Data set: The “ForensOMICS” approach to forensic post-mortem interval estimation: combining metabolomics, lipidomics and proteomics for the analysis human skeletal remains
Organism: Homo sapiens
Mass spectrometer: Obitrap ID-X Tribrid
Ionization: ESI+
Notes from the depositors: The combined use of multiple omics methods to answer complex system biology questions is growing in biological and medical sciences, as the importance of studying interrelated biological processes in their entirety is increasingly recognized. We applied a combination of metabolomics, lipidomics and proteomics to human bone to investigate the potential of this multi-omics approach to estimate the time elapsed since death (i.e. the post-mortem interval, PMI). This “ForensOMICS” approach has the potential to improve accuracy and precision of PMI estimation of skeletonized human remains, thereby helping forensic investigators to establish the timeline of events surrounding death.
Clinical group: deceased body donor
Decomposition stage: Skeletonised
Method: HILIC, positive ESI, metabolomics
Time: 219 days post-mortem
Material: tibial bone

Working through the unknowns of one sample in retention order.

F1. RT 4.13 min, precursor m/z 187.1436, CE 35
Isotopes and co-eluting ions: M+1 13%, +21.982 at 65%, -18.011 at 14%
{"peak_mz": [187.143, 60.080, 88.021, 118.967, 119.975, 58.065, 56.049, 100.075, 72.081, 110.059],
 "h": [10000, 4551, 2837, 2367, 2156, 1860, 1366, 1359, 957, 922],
 "ion": ["precursor", "C3H10N+", "", "", "", "C3H8N+", "C3H6N+", "C5H10NO+ (loss of C4H9NO)", "C4H10N+", "C6H8NO+ (loss of C3H11NO)"]}
Result: Tentative composition C9H19N2O2+.

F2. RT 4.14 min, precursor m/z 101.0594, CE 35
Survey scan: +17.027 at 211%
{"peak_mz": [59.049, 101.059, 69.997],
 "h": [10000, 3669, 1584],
 "ion": ["C3H7O+ (loss of C2H2O)", "precursor", ""]}
Result: The ion is C5H9O2+. A better scan would help confirm this.
Ranked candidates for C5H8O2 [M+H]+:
- 0.24 CCC(=O)C(C)=O
- 0.06 Allyl acetate, C=CCOC(C)=O
- 0.70 other

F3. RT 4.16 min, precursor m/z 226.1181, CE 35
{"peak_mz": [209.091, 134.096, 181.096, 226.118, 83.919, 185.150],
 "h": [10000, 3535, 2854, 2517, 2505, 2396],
 "ion": ["C10H13N2O3+ (loss of NH3)", "C9H12N+ (loss of CH4N2O3)", "C9H13N2O2+ (loss of CH3NO)", "precursor", "", ""]}
Result: Tentative composition C10H16N3O3+. The spectrum may be mixed.

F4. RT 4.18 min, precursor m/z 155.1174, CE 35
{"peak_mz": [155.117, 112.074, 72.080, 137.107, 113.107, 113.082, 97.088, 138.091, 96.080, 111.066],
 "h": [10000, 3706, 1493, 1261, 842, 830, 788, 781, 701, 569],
 "ion": ["precursor", "", "C4H10N+ (loss of C4H5NO)", "C8H13N2+ (loss of H2O)", "C6H13N2+ (loss of C2H2O)", "", "", "C8H12NO+ (loss of NH3)", "C6H10N+ (loss of C2H5NO)", ""]}
Result: C8H15N2O+; most likely C8H14N2O as [M+H]+. No structure assigned. The spectrum may be mixed.

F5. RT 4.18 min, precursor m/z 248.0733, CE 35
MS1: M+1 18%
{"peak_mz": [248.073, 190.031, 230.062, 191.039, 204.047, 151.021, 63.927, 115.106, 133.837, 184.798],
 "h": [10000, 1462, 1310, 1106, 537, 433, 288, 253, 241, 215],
 "ion": ["precursor", "C10H8NOS+ (loss of C3H6O)", "C13H12NOS+ (loss of H2O)", "C10H9NOS+•", "C11H10NOS+ (loss of C2H4O)", "C8H7OS+ (loss of C5H7NO)", "", "", "", ""]}
Result: Tentative composition C13H14NO2S+.

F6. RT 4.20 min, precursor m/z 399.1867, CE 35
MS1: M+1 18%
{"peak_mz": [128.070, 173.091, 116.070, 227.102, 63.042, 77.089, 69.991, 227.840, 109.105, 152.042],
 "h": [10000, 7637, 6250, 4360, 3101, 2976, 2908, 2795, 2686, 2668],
 "ion": ["C6H10NO2+", "C7H13N2O3+", "C5H10NO2+", "C10H15N2O4+", "", "", "", "", "", ""]}
Result: C17H27N4O7+; most likely C17H26N4O7 as [M+H]+. No structure assigned. A better scan would help confirm this.

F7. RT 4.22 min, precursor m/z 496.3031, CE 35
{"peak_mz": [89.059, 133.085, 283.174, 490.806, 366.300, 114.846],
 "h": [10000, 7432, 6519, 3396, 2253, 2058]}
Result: Formula: undetermined. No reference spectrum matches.

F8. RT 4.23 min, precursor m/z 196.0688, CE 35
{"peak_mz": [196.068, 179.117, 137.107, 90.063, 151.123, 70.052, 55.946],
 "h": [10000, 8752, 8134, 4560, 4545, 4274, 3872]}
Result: The ion is C6H11N3NaO3+. This ion alone may not settle the call.

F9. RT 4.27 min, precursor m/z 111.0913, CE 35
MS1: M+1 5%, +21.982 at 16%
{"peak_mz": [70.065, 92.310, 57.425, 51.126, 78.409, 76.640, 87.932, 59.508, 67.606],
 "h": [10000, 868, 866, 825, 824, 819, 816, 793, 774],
 "ion": ["C4H8N+ (loss of C2H3N)", "", "", "", "", "", "", "", ""]}
Result: The ion is C6H11N2+. A better scan would help confirm this.

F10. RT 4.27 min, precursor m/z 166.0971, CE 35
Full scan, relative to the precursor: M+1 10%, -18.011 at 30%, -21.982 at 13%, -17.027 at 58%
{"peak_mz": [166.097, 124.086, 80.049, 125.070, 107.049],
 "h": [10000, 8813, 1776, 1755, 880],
 "ion": ["precursor", "C6H10N3+ (loss of C2H2O)", "C5H6N+ (loss of C3H6N2O)", "C6H9N2O+ (loss of C2H3N)", "C7H7O+ (loss of CH5N3)"]}
Result: C8H12N3O+; most likely C8H11N3O as [M+H]+. No structure assigned.
Ranked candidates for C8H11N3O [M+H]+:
- 0.07 CC(=O)Nc1cc(C)cc(N)n1 (in silico)
- 0.03 CC(=O)Nc1ccc(C)c(N)n1 (in silico)
- 0.90 other

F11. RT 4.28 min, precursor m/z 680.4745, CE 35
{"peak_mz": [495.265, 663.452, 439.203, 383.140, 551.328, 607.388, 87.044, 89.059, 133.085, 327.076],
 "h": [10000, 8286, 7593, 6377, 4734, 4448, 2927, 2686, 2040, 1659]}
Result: Formula: undetermined. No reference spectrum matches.

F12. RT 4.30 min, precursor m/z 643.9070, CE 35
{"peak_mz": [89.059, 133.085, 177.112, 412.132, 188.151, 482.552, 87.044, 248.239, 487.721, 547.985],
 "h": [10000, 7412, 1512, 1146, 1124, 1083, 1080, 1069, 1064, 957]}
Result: Formula: undetermined. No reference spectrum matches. The spectrum may be mixed.

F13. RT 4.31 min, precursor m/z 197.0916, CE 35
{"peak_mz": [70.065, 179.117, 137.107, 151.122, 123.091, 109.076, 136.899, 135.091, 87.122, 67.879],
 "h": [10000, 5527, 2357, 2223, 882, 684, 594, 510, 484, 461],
 "ion": ["C4H8N+", "", "", "", "C7H11N2+ (loss of C2H2O3)", "C6H9N2+ (loss of C3H4O3)", "", "C8H11N2+ (loss of CH2O3)", "", ""]}
Result: Tentative composition C9H13N2O3+. The spectrum may be mixed.

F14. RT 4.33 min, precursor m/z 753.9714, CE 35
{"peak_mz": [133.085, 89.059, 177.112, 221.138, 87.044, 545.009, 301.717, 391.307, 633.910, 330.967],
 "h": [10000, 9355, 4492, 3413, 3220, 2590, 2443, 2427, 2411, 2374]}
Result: Formula: undetermined. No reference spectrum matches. The spectrum may be mixed.

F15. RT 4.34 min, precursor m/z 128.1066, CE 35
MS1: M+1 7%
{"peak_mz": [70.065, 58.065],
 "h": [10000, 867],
 "ion": ["C4H8N+ (loss of C3H6O)", "C3H8N+ (loss of C4H6O)"]}
Result: C7H14NO+; most likely C7H13NO as [M+H]+. No structure assigned.
Ranked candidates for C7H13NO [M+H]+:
- 0.16 4-(azetidin-1-yl)butan-2-one, CC(=O)CCN1CCC1
- 0.84 other

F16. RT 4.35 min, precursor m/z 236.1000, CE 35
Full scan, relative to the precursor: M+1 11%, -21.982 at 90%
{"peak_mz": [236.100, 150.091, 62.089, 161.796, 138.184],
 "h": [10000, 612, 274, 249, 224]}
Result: The ion is C9H15N3NaO3+. This ion alone may not settle the call.

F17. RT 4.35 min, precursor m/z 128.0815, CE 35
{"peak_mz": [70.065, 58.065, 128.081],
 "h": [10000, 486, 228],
 "ion": ["C4H8N+ (loss of CH2N2O)", "C3H8N+ (loss of C2H2N2O)", "precursor"]}
Result: C5H10N3O+; most likely C5H9N3O as [M+H]+. No structure assigned. The spectrum may be mixed.
Ranked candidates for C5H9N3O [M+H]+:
- 0.15 2-imino-1,5-dimethylimidazolidin-4-one, CC1C(=O)NC(=N)N1C
- 0.85 other

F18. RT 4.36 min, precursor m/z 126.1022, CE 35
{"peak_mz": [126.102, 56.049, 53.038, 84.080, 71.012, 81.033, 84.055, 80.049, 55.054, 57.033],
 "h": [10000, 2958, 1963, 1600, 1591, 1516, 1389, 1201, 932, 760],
 "ion": ["precursor", "C3H6N+ (loss of C3H6N2)", "C4H5+ (loss of C2H7N3)", "C5H10N+ (loss of CH2N2)", "", "", "C3H6N3+ (loss of C3H6)", "C5H6N+ (loss of CH6N2)", "C4H7+ (loss of C2H5N3)", ""]}
Result: C6H12N3+; most likely C6H11N3 as [M+H]+. No structure assigned. The spectrum may be mixed.

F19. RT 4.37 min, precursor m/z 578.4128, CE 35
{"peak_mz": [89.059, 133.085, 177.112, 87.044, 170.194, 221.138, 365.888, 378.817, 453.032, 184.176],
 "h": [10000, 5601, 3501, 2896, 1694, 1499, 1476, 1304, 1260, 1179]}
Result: Formula: undetermined. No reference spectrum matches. The spectrum may be mixed.

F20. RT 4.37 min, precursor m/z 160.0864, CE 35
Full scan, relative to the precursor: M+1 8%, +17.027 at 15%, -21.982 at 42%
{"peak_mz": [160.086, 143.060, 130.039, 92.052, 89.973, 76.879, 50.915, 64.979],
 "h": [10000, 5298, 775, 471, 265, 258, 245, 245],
 "ion": ["precursor", "C9H7N2+ (loss of NH3)", "C7H4N3+ (loss of C2H6)", "", "", "", "", ""]}
Result: C9H10N3+; most likely C9H9N3 as [M+H]+. No structure assigned.
Ranked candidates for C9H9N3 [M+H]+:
- 0.11 4-methyl-2-quinazolinamine, Cc1nc(N)nc2ccccc12
- 0.05 2H-isoindole-5-carboximidamide, N=C(N)c1ccc2c[nH]cc2c1
- 0.84 other

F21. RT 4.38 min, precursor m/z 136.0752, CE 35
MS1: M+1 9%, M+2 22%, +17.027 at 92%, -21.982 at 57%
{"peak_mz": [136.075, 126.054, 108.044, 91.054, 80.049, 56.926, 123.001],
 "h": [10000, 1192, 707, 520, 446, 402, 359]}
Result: The ion is C8H10NO+.

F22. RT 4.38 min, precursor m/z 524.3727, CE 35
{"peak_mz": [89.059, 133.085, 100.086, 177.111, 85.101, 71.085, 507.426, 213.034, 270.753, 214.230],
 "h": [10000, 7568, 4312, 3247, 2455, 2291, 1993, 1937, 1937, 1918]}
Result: Formula: undetermined. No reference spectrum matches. The spectrum may be mixed.

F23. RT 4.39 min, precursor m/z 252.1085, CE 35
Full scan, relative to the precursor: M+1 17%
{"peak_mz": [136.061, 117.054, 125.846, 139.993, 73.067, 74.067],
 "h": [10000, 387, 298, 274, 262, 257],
 "ion": ["C5H6N5+", "", "", "", "", ""]}
Result: [M+H]+ of C10H13N5O3; best candidate, uncertain: Deoxyadenosine, Nc1ncnc2c1ncn2C1CC(O)C(CO)O1.
Ranked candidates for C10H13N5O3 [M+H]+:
- 0.52 Deoxyadenosine, Nc1ncnc2c1ncn2C1CC(O)C(CO)O1
- 0.09 cordycepin, Nc1ncnc2c1ncn2C1OC(CO)CC1O
- 0.06 5'-deoxyadenosine, CC1OC(n2cnc3c(N)ncnc32)C(O)C1O
- 0.04 Oxetanocin A, Nc1ncnc2c1ncn2C1OC(CO)C1CO
- 0.29 other

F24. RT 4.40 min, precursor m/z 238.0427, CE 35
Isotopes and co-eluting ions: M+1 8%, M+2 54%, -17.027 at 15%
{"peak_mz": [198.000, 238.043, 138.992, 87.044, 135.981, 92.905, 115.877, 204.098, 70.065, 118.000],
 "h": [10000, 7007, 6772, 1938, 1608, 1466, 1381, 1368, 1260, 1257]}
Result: Formula: undetermined. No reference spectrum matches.

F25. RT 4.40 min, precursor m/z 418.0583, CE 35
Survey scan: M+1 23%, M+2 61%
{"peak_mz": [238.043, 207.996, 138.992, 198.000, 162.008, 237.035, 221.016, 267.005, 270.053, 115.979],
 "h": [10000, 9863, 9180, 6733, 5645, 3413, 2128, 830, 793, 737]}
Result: Likely metal adduct ion.

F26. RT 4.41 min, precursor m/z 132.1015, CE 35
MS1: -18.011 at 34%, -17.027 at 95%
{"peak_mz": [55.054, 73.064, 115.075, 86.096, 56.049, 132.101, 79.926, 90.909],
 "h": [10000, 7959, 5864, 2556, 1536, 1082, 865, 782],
 "ion": ["C4H7+ (loss of C2H7NO2)", "C4H9O+ (loss of C2H5NO)", "C6H11O2+ (loss of NH3)", "C5H12N+ (loss of CH2O2)", "C3H6N+ (loss of C3H8O2)", "precursor", "", ""]}
Result: [M+H]+ of C6H13NO2; a weak lead is methyl 5-aminopentanoate, COC(=O)CCCCN or something close to it.
Ranked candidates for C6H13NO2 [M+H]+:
- 0.68 methyl 5-aminopentanoate, COC(=O)CCCCN
- 0.32 other

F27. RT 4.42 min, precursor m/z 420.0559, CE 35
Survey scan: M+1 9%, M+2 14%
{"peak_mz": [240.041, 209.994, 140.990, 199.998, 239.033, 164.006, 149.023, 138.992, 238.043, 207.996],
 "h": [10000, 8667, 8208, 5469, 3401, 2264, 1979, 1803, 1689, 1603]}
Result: Formula: undetermined. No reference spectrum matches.

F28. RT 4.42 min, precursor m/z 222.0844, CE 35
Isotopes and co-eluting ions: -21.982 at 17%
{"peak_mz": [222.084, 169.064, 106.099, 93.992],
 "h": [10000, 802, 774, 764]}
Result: The ion is C8H13N3NaO3+. This ion alone may not settle the call.

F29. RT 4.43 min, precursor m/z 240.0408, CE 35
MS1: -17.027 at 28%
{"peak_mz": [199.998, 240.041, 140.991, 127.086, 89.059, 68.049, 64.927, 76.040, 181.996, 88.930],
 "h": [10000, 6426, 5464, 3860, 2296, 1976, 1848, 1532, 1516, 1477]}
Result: Formula: undetermined. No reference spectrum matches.

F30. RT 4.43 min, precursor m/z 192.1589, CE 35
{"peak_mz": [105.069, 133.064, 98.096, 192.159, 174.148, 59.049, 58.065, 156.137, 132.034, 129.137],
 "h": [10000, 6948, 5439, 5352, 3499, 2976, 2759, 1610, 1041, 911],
 "ion": ["C8H9+ (loss of CH13NO3)", "", "C6H12N+ (loss of C3H10O3)", "precursor", "C9H20NO2+ (loss of H2O)", "C3H7O+", "C3H8N+", "C9H18NO+ (loss of 2 H2O)", "", ""]}
Result: [M+H]+ of C9H21NO3, probably Triisopropanolamine, CC(O)CN(CC(C)O)CC(C)O. The spectrum may be mixed.
Ranked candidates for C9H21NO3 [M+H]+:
- 0.84 Triisopropanolamine, CC(O)CN(CC(C)O)CC(C)O
- 0.16 other
